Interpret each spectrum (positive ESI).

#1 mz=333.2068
strong (>30%): 149.0605 [C9H9O2+ loss of C11H20O2] 163.0762 [C10H11O2+ loss of C10H18O2] 175.0761 [C11H11O2+ loss of C9H18O2] 191.1077 [C12H15O2+ loss of C8H14O2] 245.1545 [C16H21O2+ loss of C4H8O2]
medium (5-30%): 123.0446 157.0657 [C11H9O+ loss of C9H20O3] 161.0606 [C10H9O2+ loss of C10H20O2] 164.0795 165.0918 [C10H13O2+ loss of C10H16O2] 176.0798 189.0917 [C12H13O2+ loss of C8H16O2] 203.1076 [C13H15O2+ loss of C7H14O2] 205.1233 [C13H17O2+ loss of C7H12O2] 214.1359 217.1234 [C14H17O2+ loss of C6H12O2] 227.1443 [C16H19O+ loss of C4H10O3] 231.1391 [C15H19O2+ loss of C5H10O2] 246.1578 269.1907 [C19H25O+ loss of CH2O2 + H2O] 287.2014 [C19H27O2+ loss of CH2O2]
weak (<5%): 145.0658 150.0639 171.0810 [C12H11O+ loss of C8H18O3] 192.1108 218.1269 243.1387 288.2043
Result: [M+H]+ of C20H28O4; best candidate, uncertain: Carnosic acid, CC(C)c1cc2c(c(O)c1O)C1(C(=O)O)CCCC(C)(C)C1CC2. Likely class: Prenol lipids. RT 425 s.
Possible structures for C20H28O4 [M+H]+ (probability): Carnosic acid, CC(C)c1cc2c(c(O)c1O)C1(C(=O)O)CCCC(C)(C)C1CC2: 0.52 | CC(C)c1cc(O)c2c(c1O)CCC1C(C)(C)CCCC21C(=O)O: 0.09 | CC(C)c1cc2c(c(O)c1O)C1(OC=O)CCCC(C)(C)C1CC2: 0.09 | not listed: 0.30

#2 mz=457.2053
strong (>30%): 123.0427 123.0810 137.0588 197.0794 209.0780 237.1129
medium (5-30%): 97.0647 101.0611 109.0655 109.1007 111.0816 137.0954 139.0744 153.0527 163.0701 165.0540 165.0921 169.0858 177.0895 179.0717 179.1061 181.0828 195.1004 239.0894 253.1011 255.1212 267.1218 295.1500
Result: Small ions: 111.0816 C7H11O+, 101.0611 C5H9O2+. RT 695 s.

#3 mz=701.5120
strong (>30%): 575.5045 [C37H67O4+ loss of C2H7O4P] 576.5048
medium (5-30%): 123.0428 137.0592 179.0715 [C10H11O3+] 183.0431 [C5H12O5P+] 193.0819 195.0975 197.0809 [C10H13O4+] 209.0797 237.1087 239.2384 [C16H31O+] 251.1264 253.1064 255.1215 263.2364 267.1210 313.2729 323.1497 327.1401 337.2743 [C21H37O3+] 341.1581 357.1534 369.1561 369.1899 385.1847 397.1838 577.5131
Result: [M+H]+ of C39H73O8P; a weak lead is CCCCCC=CCC=CCCCCCCCC(=O)OCC(COP(=O)(O)OCC)OC(=O)CCCCCCCCCCCCCCC or something close to it. A better scan would help confirm this. RT 563 s.
Possible structures for C39H73O8P [M+H]+ (probability): 1-palmitoyl-2-linoleoyl-glycero-3-phosphoethanol, CCCCCC=CCC=CCCCCCCCC(=O)OC(COC(=O)CCCCCCCCCCCCCCC)COP(=O)(O)OCC: 0.27 | CCCCCC=CCC=CCCCCCCCC(=O)OCC(COP(=O)(O)OCC)OC(=O)CCCCCCCCCCCCCCC: 0.06 | CCCCCCCC=CCCCCCCCC(=O)OCC(COP(=O)(O)OCC)OC(=O)CCCCCCCC=CCCCCCCC: 0.04 | CCCCCCC=CCC=CCCCCCCCC(=O)OC(COC(=O)CCCCCCCCCCCCCC)COP(=O)(O)OCC: 0.03 | CCCC=CCCCCCCCC(=O)OCC(COP(=O)(O)OCC)OC(=O)CCCCCCCCCC=CCCCCCCCCC: 0.03 | not listed: 0.57

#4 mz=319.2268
strong (>30%): 149.0609 [C9H9O2+ loss of C11H22O] 165.0918 [C10H13O2+ loss of C10H18O] 191.1068 [C12H15O2+ loss of C8H16O]
medium (5-30%): 123.0438 123.1187 131.0499 [C9H7O+ loss of C11H24O2] 157.0663 [C11H9O+ loss of C9H22O2] 163.0753 [C10H11O2+ loss of C10H20O] 166.0959 175.0752 [C11H11O2+ loss of C9H20O] 177.0928 [C11H13O2+ loss of C9H18O] 179.1089 185.0971 192.1112 203.1078 [C13H15O2+ loss of C7H16O] 205.1220 217.1215 219.1391 [C14H19O2+ loss of C6H12O]
weak (<5%): 93.0703 [C7H9+] 97.1036 109.1003 145.0686 159.0822 161.0589 193.0874 201.0930 243.1371 245.1512
Result: Likely formula C20H30O3 ([M+H]+, ion C20H31O3+). Likely class: Prenol lipids. RT 465 s.

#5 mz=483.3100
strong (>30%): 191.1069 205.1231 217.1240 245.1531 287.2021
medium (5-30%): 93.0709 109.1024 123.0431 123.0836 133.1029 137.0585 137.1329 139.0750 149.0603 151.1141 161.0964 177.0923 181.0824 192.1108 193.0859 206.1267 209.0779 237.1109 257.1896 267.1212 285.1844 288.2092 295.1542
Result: Small ions: 137.1329 C10H17+, 133.1029 C10H13+, 109.1024 C8H13+, 93.0709 C7H9+. RT 452 s.

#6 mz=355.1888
strong (>30%): 309.1835 [C19H26NaO2+ loss of CH2O2] 355.1882 [precursor]
medium (5-30%): 209.0783 [C9H14NaO4+ loss of C11H14] 310.1866
weak (<5%): 83.0856 [C6H11+] 95.0905 109.0640 121.0689 123.0825 123.1158 133.1021 [C10H13+] 135.1216 137.0956 139.0738 149.1336 [C11H17+] 193.0816 197.0766 217.1232 [C14H17O2+ loss of C6H11NaO2] 218.1248 229.0564 247.0671 248.1646 251.0914 265.0803 266.1507 307.1658 327.1913 353.1631
Result: Best ion formula, uncertain: C20H28NaO4+. RT 427 s.

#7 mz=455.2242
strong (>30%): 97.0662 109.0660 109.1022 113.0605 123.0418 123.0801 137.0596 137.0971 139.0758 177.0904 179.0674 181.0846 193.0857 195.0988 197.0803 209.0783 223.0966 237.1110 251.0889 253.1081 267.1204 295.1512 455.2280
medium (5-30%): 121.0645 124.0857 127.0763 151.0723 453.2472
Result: Small ions: 137.0971 C9H13O+, 109.1022 C8H13+, 109.0660 C7H9O+, 97.0662 C6H9O+. RT 671 s.

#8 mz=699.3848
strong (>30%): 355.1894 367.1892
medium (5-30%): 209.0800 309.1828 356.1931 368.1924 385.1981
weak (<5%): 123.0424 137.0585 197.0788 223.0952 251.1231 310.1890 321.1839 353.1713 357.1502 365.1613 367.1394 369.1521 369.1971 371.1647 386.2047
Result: Unassigned. RT 431 s.

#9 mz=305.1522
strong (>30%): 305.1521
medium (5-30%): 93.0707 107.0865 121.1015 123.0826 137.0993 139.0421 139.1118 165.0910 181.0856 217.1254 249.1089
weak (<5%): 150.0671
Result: Ion formula C19H22NaO2+; adduct and structure open. This ion alone may not settle the call. RT 460 s.

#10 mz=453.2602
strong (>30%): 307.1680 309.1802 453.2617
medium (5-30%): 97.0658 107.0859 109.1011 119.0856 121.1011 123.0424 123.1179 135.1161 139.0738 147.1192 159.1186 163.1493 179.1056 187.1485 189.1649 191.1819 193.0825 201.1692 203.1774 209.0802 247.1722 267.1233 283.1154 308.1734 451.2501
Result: Small ions: 163.1493 C12H19+, 159.1186 C12H15+, 123.1179 C9H15+, 121.1011 C9H13+, 119.0856 C9H11+, 109.1011 C8H13+, 107.0859 C8H11+, 97.0658 C6H9O+. RT 491 s.

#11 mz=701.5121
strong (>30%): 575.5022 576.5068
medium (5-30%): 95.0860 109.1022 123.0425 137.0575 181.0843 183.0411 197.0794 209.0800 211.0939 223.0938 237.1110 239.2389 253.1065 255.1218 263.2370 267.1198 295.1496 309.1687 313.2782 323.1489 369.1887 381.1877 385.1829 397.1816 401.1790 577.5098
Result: Best ion formula, uncertain: C39H74O8P+. This ion alone may not settle the call. RT 592 s.

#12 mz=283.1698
strong (>30%): 195.1189 [C15H15+ loss of C4H8O2] 223.1132 [C16H15O+ loss of C3H8O] 225.0918 [C15H13O2+ loss of C4H10] 240.1154 [C16H16O2+•] 283.1702 [precursor]
medium (5-30%): 180.0914 181.0658 [C13H9O+ loss of C6H14O] 181.1013 [C14H13+ loss of C5H10O2] 193.1017 [C15H13+ loss of C4H10O2] 196.1224 199.0762 [C13H11O2+ loss of C6H12] 205.1015 [C16H13+ loss of C3H10O2] 207.0815 208.0854 209.0956 211.0754 [C14H11O2+ loss of C5H12] 221.0967 [C16H13O+ loss of C3H10O] 222.1043 [C16H14O+•] 224.1176 226.0983 237.1269 237.1651 [C18H21+ loss of CH2O2] 239.1060 241.1216 253.1239 [C17H17O2+ loss of C2H6] 254.1303 [C17H18O2+•] 265.1591 [C19H21O+ loss of H2O] 268.1440
Result: [M+H]+ of C19H22O2; best candidate, uncertain: Miltirone, CC(C)C1=Cc2ccc3c(c2C(=O)C1=O)CCCC3(C)C. RT 460 s.
Possible structures for C19H22O2 [M+H]+ (probability): Miltirone, CC(C)C1=Cc2ccc3c(c2C(=O)C1=O)CCCC3(C)C: 0.61 | not listed: 0.39

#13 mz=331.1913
strong (>30%): 191.1073 [C12H15O2+ loss of C8H12O2] 215.1073 [C14H15O2+ loss of C6H12O2] 243.1389 [C16H19O2+ loss of C4H8O2] 267.1754 [C19H23O+ loss of CH2O2 + H2O] 285.1855 [C19H25O2+ loss of CH2O2]
medium (5-30%): 149.0613 [C9H9O2+ loss of C11H18O2] 163.0770 [C10H11O2+ loss of C10H16O2] 165.0915 [C10H13O2+ loss of C10H14O2] 169.1017 [C13H13+ loss of C7H14O4] 173.0605 [C11H9O2+ loss of C9H18O2] 175.0762 [C11H11O2+ loss of C9H16O2] 187.0762 [C12H11O2+ loss of C8H16O2] 197.0969 [C14H13O+ loss of C6H14O3] 197.1340 [C15H17+ loss of C5H10O4] 203.1076 [C13H15O2+ loss of C7H12O2] 205.1227 [C13H17O2+ loss of C7H10O2] 211.1129 [C15H15O+ loss of C5H12O3] 216.1111 217.1223 [C14H17O2+ loss of C6H10O2] 225.1279 [C16H17O+ loss of C4H10O3] 229.1232 [C15H17O2+ loss of C5H10O2] 242.1302 244.1421 245.1550 [C16H21O2+ loss of C4H6O2] 268.1790 271.1326 [C17H19O3+ loss of C3H8O] 286.1904 331.1908 [precursor]
Result: [M+H]+ of C20H26O4; a weak lead is CC(C)c1cc(O)c2c(c1O)C1CC3C(C)(C)CCCC23C(=O)O1 or something close to it. RT 446 s.
Possible structures for C20H26O4 [M+H]+ (probability): Carnosol, CC(C)c1cc2c(c(O)c1O)C13CCCC(C)(C)C1CC2OC3=O: 0.30 | CC(C)c1cc2c(c(O)c1O)C1C3CCC(C)(C)C1CC2OC3=O: 0.05 | CC(C)c1cc(O)c2c(c1O)C1CC3C(C)(C)CCCC23C(=O)O1: 0.04 | CC(C)C1=CC(=O)C2=C(CCC3C(C)(C)CCCC23C(=O)O)C1=O: 0.03 | not listed: 0.58

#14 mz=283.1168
strong (>30%): 95.0860 [C7H11+ loss of C6H5N4NaO2] 97.0645 [C6H9O+ loss of C7H7N4NaO] 99.0460 107.0883 109.0656 [C7H9O+ loss of C6H7N4NaO] 109.1030 111.0810 [C7H11O+ loss of C6H5N4NaO] 121.1030 123.0808 [C8H11O+ loss of C5H5N4NaO] 135.1153 153.0550 179.1025 223.0946
medium (5-30%): 85.0653 [C5H9O+ loss of C8H7N4NaO] 88.0744 155.0698 [C6H9N3O2+•] 161.0944 [C9H14NaO+ loss of C4H2N4O] 167.1109 197.1278 205.1147 221.1160
Result: [M+Na]+ of C13H16N4O2; a weak lead is Diaveridine, COc1ccc(Cc2cnc(N)nc2N)cc1OC or something close to it. RT 537 s.
Possible structures for C13H16N4O2 [M+Na]+ (probability): Diaveridine, COc1ccc(Cc2cnc(N)nc2N)cc1OC: 0.33 | not listed: 0.67

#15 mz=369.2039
strong (>30%): 323.1997 [C20H28NaO2+ loss of CH2O2] 369.2028 [precursor]
medium (5-30%): 95.0859 [C7H11+] 97.0671 113.0592 [C6H9O2+] 123.0425 123.0819 [C8H11O+] 125.0218 [C4H6NaO3+] 125.0611 [C7H9O2+] 141.0933 149.1320 163.0717 163.1496 [C12H19+] 175.1117 [C12H15O+ loss of C9H15NaO3] 179.0667 179.1033 181.0830 191.1106 197.0783 [C8H14NaO4+ loss of C13H16] 209.0814 [C11H13O4+ loss of C10H17Na] 223.0918 237.1127 [C13H17O4+ loss of C8H13Na] 238.1147 239.0899 265.1046 285.0094 324.2020 367.2545
Result: Best ion formula, uncertain: C21H30NaO4+. This ion alone may not settle the call. RT 446 s.

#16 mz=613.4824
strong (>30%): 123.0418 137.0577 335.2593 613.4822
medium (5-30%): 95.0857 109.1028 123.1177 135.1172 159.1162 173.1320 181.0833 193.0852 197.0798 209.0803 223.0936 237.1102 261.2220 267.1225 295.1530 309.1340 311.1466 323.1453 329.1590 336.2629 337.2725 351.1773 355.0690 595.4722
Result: Best ion formula, uncertain: C39H65O5+. RT 569 s.

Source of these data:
Organism listed for the study: Homo sapiens
MS platform: maXis
Preparation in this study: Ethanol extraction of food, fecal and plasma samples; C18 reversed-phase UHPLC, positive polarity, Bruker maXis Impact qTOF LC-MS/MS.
Sample: material: rosemary; method: C18 RP-UHPLC, positive polarity, Bruker maXis Impact; extract: ethanol
Study: CIAO C18-LC-MS/MS Positive Polarity
Tags: fecal, plasma, food
MassIVE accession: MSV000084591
